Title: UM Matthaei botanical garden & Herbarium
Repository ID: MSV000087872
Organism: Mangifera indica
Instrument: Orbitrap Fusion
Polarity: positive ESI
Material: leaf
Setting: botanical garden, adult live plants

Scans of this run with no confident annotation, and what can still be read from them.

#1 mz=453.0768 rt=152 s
333.034, 1000 C17H14ClO3S+ / 363.045, 147 C18H16ClO4S+ / 453.076, 145 C21H22ClO7S+ precursor / 373.048, 74 C19H14ClO6+ / 291.023, 55 C15H12ClO2S+ / 338.009, 45 / 351.046, 43 C17H16ClO4S+ / 235.247, 35 / 324.112, 34 / 82.888, 34 / 104.993, 34 / 385.053, 33 / 303.023, 31 / 123.031, 30 / 150.917, 30 / 224.108, 28
Call: Tentative composition C21H22ClO7S+. (p = 0.51).
Chance of each structure for C21H21ClO7S [M+H]+: 6% O=C(c1ccc2c(c1)SCCO2)c1cc(C2OC(CO)C(O)C(O)C2O)ccc1Cl; 5% CSc1ccc(C(=O)c2cc3c(cc2Cl)COC32OC(CO)C(O)C(O)C2O)cc1 (in silico); 89% something else

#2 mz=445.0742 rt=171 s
445.074, 1000 C19H18NaO11+ precursor / 427.064, 425 C19H16NaO10+ / 355.044, 125 C18H11O8+ / 325.032, 92 C15H10NaO7+ / 143.031, 53 C4H8NaO4+ / 359.026, 44 / 366.065, 39 / 81.110, 37 / 409.050, 36 / 297.702, 35
Call: Tentatively Mangiferin, O=c1c2cc(O)c(O)cc2oc2cc(O)c(C3OC(CO)C(O)C(O)C3O)c(O)c12 (C19H18O11, [M+Na]+). Class: Benzopyrans. Another ion of the same compound would help confirm this. (p = 0.52)

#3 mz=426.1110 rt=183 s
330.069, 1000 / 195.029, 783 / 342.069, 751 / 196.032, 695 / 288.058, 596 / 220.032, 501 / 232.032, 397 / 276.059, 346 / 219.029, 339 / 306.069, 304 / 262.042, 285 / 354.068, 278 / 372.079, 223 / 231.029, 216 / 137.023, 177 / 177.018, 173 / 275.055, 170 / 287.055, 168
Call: Ion formula C19H21O11+; adduct and structure open. What was isolated is the M+1 isotope of that ion.

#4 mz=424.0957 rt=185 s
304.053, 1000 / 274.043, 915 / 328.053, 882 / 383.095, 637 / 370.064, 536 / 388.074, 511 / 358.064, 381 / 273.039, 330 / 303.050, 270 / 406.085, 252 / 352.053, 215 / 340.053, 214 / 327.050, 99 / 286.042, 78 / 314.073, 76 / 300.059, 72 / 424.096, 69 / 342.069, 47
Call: Ion formula C19H19O11+; adduct and structure open. What was isolated is the M+1 isotope of that ion.

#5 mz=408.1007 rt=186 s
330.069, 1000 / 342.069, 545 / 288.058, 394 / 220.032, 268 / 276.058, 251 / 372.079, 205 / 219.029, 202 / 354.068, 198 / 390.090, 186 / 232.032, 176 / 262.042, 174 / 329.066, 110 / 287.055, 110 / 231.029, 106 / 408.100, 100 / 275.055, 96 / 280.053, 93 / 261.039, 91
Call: Ion formula C19H19O10+; adduct and structure open. What was isolated is the M+1 isotope of that ion.

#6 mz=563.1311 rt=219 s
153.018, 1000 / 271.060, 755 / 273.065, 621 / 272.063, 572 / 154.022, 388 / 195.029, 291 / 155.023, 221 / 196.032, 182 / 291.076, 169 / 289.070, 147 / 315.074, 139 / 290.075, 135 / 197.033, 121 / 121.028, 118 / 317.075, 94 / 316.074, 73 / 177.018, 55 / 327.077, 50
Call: Ion formula C26H25O14+; adduct and structure open. What was isolated is the M+2 isotope of that ion.

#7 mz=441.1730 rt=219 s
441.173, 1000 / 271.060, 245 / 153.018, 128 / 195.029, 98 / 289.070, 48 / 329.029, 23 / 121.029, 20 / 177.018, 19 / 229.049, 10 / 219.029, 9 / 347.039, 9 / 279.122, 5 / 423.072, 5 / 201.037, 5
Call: Tentative composition C19H30NaO10+. This scan alone may not settle the call.

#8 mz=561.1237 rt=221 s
153.018, 1000 C7H5O4+ / 272.063, 875 / 271.060, 655 C15H11O5+ / 154.022, 336 / 195.029, 333 C9H7O5+ / 290.074, 189 / 196.032, 175 / 289.070, 157 C15H13O6+ / 121.029, 97 C7H5O2+ / 315.071, 87 C13H15O9+ / 316.074, 81 / 314.074, 77 / 177.018, 63 C9H5O4+ / 219.029, 48 C11H7O5+ / 247.060, 45 C13H11O5+ / 248.063, 43 / 122.032, 40 / 178.021, 38
Call: [M+H]+ of C26H24O14; a weak lead is O=C(OC1C(c2c(O)cc(O)c(C(=O)c3ccc(O)cc3)c2O)OC(CO)C(O)C1O)c1cc(O)c(O)c(O)c1 or something close to it. Class: Organooxygen compounds. (p = 0.63).
Chance of each structure for C26H24O14 [M+H]+: 10% O=C(OC1C(c2c(O)cc(O)c(C(=O)c3ccc(O)cc3)c2O)OC(CO)C(O)C1O)c1cc(O)c(O)c(O)c1; 90% something else

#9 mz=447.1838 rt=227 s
285.131, 1000 C12H22NaO6+ / 447.184, 674 C18H32NaO11+ precursor / 429.071, 28
Call: C18H32NaO11+; most likely C18H32O11 as [M+Na]+. No structure assigned. Another ion of the same compound would help confirm this. (p = 0.78)

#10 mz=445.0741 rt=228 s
445.074, 1000 C19H18NaO11+ precursor / 427.064, 384 C19H16NaO10+ / 355.042, 76 C16H12NaO8+ / 325.031, 46 C15H10NaO7+ / 409.053, 45 / 143.032, 34 C4H8NaO4+ / 383.160, 33 / 295.021, 26 C14H8NaO6+ / 343.131, 20 / 301.119, 20 / 385.142, 11 / 113.021, 11
Call: [M+Na]+ of C19H18O11; a weak lead is Mangiferin, O=c1c2cc(O)c(O)cc2oc2cc(O)c(C3OC(CO)C(O)C(O)C3O)c(O)c12 or something close to it. This scan alone may not settle the call. (p = 0.69).
Chance of each structure for C19H18O11 [M+Na]+: 27% Mangiferin, O=c1c2cc(O)c(O)cc2oc2cc(O)c(C3OC(CO)C(O)C(O)C3O)c(O)c12; 5% Isomangiferin, O=c1c2cc(O)c(O)cc2oc2c(C3OC(CO)C(O)C(O)C3O)c(O)cc(O)c12; 3% O=c1c2c(O)cc(O)cc2oc2cc(O)c(C3OC(CO)C(O)C(O)C3O)c(O)c12; 65% something else

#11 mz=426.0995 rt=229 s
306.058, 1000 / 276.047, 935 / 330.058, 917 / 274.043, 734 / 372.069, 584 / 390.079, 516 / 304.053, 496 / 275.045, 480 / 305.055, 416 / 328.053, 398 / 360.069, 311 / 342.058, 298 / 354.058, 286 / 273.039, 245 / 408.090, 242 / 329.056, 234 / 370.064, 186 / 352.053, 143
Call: Mass differences fit H2O to 408.090, 2 H2O to 390.079, 3 H2O to 372.069. Ranked ion formulas (unconfirmed): C14H24N3O8S2+ (score 0.35, explains 94%). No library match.

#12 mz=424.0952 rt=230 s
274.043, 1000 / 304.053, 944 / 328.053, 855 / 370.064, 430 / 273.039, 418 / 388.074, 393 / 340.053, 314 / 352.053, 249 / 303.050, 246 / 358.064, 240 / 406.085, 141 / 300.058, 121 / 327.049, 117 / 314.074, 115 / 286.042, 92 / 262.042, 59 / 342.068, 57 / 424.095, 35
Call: Ion formula C19H19O11+; adduct and structure open. What was isolated is the M+1 isotope of that ion.

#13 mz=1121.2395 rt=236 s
271.060, 1000 C15H11O5+ / 153.018, 562 C7H5O4+ / 289.070, 260 C15H13O6+ / 315.071, 252 C13H15O9+ / 195.029, 185 C9H7O5+ / 313.070, 83 C17H13O6+ / 247.060, 67 C13H11O5+ / 121.028, 58 C7H5O2+ / 441.080, 56 C22H17O10+ / 391.102, 55 C19H19O9+ / 355.082, 42 C19H15O7+ / 373.092, 35 / 325.069, 35 / 259.060, 31 / 177.018, 25 / 297.060, 23 / 219.030, 23 / 329.029, 23
Call: [2M+H]+ of C26H24O14; probably O=C(OC1C(c2c(O)cc(O)c(C(=O)c3ccc(O)cc3)c2O)OC(CO)C(O)C1O)c1cc(O)c(O)c(O)c1 or a near isomer. Another ion of the same compound would help confirm this. (p = 0.88)

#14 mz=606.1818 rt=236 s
271.060, 1000 C15H11O5+ / 153.018, 600 C7H5O4+ / 289.071, 254 C15H13O6+ / 315.071, 235 C13H15O9+ / 195.029, 170 C9H7O5+ / 247.060, 69 C13H11O5+ / 313.071, 63 C17H13O6+ / 121.028, 61 C7H5O2+ / 391.102, 57 C19H19O9+ / 441.083, 48 C22H17O10+ / 325.070, 39 / 355.080, 31 / 259.060, 31 / 373.091, 31 / 329.029, 27 / 219.029, 26 / 261.040, 24 / 297.060, 24
Call: Tentative composition C28H32NO14+. (p = 0.65)

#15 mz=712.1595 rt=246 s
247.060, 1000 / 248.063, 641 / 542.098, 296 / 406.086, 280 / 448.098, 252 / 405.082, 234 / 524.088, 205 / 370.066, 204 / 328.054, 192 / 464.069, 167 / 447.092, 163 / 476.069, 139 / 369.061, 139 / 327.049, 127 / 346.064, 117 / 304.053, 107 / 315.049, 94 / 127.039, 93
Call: Tentative composition C34H31O17+. What was isolated is the M+1 isotope of that ion.

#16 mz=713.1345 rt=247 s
153.018, 1000 C7H5O4+ / 271.060, 338 C15H11O5+ / 325.071, 283 C18H13O6+ / 313.071, 143 C17H13O6+ / 355.081, 141 C19H15O7+ / 247.060, 132 C13H11O5+ / 259.060, 122 C14H11O5+ / 261.039, 107 C13H9O6+ / 121.029, 106 C7H5O2+ / 289.071, 83 C15H13O6+ / 337.070, 72 C19H13O6+ / 195.028, 70 C9H7O5+ / 373.092, 68 C19H17O8+ / 231.029, 63 C12H7O5+ / 283.061, 49 C16H11O5+ / 315.071, 49 C13H15O9+ / 219.029, 44 C11H7O5+ / 279.050, 34
Call: [M+H]+ of C33H28O18; a weak lead is O=C(OC1C(c2c(O)cc(O)c(C(=O)c3ccc(O)cc3)c2O)OC(CO)C(O)C1OC(=O)c1cc(O)c(O)c(O)c1)c1cc(O)c(O)c(O)c1 or something close to it. Class: Organooxygen compounds. (p = 0.52)

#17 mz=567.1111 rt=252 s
567.111, 1000 C26H24NaO13+ precursor / 429.079, 219 C19H18NaO10+ / 447.077, 144 / 411.069, 130 C19H16NaO9+ / 549.099, 115 C26H22NaO12+ / 309.036, 86 C15H10NaO6+ / 532.160, 60 / 143.032, 39 C4H8NaO4+ / 400.118, 28 / 393.057, 25 C19H14NaO8+ / 121.029, 21 C7H5O2+ / 349.034, 20 / 143.010, 19 C7H4NaO2+ / 381.060, 16 C20H13O8+ / 288.925, 15 / 284.700, 15 / 518.154, 15 / 468.373, 13
Call: C26H24NaO13+; most likely C26H24O13 as [M+Na]+. No structure assigned. (p = 0.76)

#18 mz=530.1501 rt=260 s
181.049, 1000 C9H9O4+ / 153.018, 304 C7H5O4+ / 171.029, 275 C7H7O5+ / 121.029, 266 C7H5O2+ / 153.055, 252 C8H9O3+ / 272.064, 156 / 271.060, 129 C15H11O5+ / 122.032, 96 / 199.060, 87 C9H11O5+ / 127.039, 35 / 195.029, 28
Call: Tentative composition C22H28NO14+. (p = 0.55).
Chance of each structure for C22H24O14 [M+NH4]+: 13% COc1cc(C(=O)OCC2OC(OC(=O)c3cc(O)c(O)c(O)c3)C(O)C(O)C2O)cc(OC)c1O; 87% something else

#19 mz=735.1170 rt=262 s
565.096, 1000 / 395.073, 671 C19H16NaO8+ / 413.086, 248 / 735.123, 215 C33H28NaO18+ precursor / 333.036, 173 C17H10NaO6+ / 335.052, 86 C17H12NaO6+ / 547.083, 59 C26H20NaO12+ / 377.064, 56 / 583.848, 52 / 705.246, 51 / 541.447, 49 / 275.211, 48 / 621.290, 45 / 365.065, 45 / 487.874, 40 / 297.710, 37 / 58.064, 31 / 73.922, 30
Call: Tentatively O=C(OC1C(c2c(O)cc(O)c(C(=O)c3ccc(O)cc3)c2O)OC(CO)C(O)C1OC(=O)c1cc(O)c(O)c(O)c1)c1cc(O)c(O)c(O)c1 (C33H28O18, [M+Na]+). Class: Organooxygen compounds. (p = 0.60).
Chance of each structure for C33H28O18 [M+Na]+: 60% O=C(OC1C(c2c(O)cc(O)c(C(=O)c3ccc(O)cc3)c2O)OC(CO)C(O)C1OC(=O)c1cc(O)c(O)c(O)c1)c1cc(O)c(O)c(O)c1; 5% O=C(OCC1OC(c2c(O)cc(O)c(C(=O)c3ccc(O)cc3)c2O)C(OC(=O)c2cc(O)c(O)c(O)c2)C(O)C1O)c1cc(O)c(O)c(O)c1; 35% something else

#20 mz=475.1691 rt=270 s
475.169, 1000 C21H28N2NaO9+ precursor / 313.116, 567 C15H18N2NaO4+ / 315.068, 232 C11H16NaO9+ / 267.110, 92 C14H16N2NaO2+ / 153.016, 46 C5H6NaO4+ / 183.089, 46 C10H12N2Na+ / 185.042, 33 C6H10NaO5+ / 295.105, 31 C15H16N2NaO3+
Call: Tentative composition C21H28N2NaO9+. (p = 0.71)

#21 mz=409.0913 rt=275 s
121.029, 1000 C7H5O2+ / 271.060, 758 C15H11O5+ / 195.029, 200 C9H7O5+ / 177.018, 91 C9H5O4+ / 313.071, 36 / 325.070, 35 / 219.029, 35 / 259.060, 28 / 229.049, 23 / 231.029, 23 / 289.070, 21
Call: Tentative composition C22H17O8+. (p = 0.59)

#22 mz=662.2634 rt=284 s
137.060, 1000 C8H9O2+ / 181.086, 207 C10H13O3+ / 315.123, 190 C18H19O5+ / 205.086, 180 C12H13O3+ / 311.127, 180 C19H19O4+ / 297.112, 179 C18H17O4+ / 285.113, 175 C17H17O4+ / 161.060, 138 C10H9O2+ / 338.081, 104 C22H12NO3+ / 179.070, 99 C10H11O3+ / 187.076, 95 C12H11O2+ / 217.086, 77 C13H13O3+ / 341.138, 69 C20H21O5+ / 151.075, 68 C9H11O2+ / 169.965, 49
Call: Tentative composition C29H44NO16+. This scan alone may not settle the call. (p = 0.59)

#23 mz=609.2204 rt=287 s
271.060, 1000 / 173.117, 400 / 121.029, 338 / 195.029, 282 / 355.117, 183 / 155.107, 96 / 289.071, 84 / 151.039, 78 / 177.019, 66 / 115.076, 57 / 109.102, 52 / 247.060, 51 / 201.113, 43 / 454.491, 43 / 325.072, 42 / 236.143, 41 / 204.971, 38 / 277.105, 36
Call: Low-mass fragments fit 173.117 C9H17O3+, 155.107 C9H15O2+, 115.076 C6H11O2+, 109.102 C8H13+. No confident formula. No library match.

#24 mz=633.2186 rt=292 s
161.096, 1000 C11H13O+ / 271.060, 738 C15H11O5+ / 207.102, 550 C12H15O3+ / 195.029, 316 C9H7O5+ / 121.029, 259 C7H5O2+ / 313.071, 200 C17H13O6+ / 289.070, 153 C15H13O6+ / 151.075, 138 C9H11O2+ / 225.112, 120 C12H17O4+ / 179.107, 108 C11H15O2+ / 189.091, 98 C12H13O2+ / 165.091, 93 C10H13O2+ / 259.061, 87 C14H11O5+ / 143.086, 83 C11H11+ / 325.071, 75 C18H13O6+ / 373.091, 74 C19H17O8+ / 387.164, 66 C18H27O9+ / 355.081, 65 C19H15O7+
Call: C31H37O14+; most likely C31H36O14 as [M+H]+. No structure assigned. (p = 0.83)

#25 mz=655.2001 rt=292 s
655.199, 1000 C31H36NaO14+ precursor / 413.084, 245 C19H18NaO9+ / 431.096, 133 / 293.042, 84 C15H10NaO5+ / 535.157, 78 C27H28NaO10+ / 637.189, 59 C31H34NaO13+ / 395.080, 59 C12H20NaO13+ / 148.827, 48 / 124.135, 44 / 195.926, 44 / 131.965, 42 / 56.074, 37 / 103.047, 37
Call: Tentative composition C31H36NaO14+. (p = 0.82)
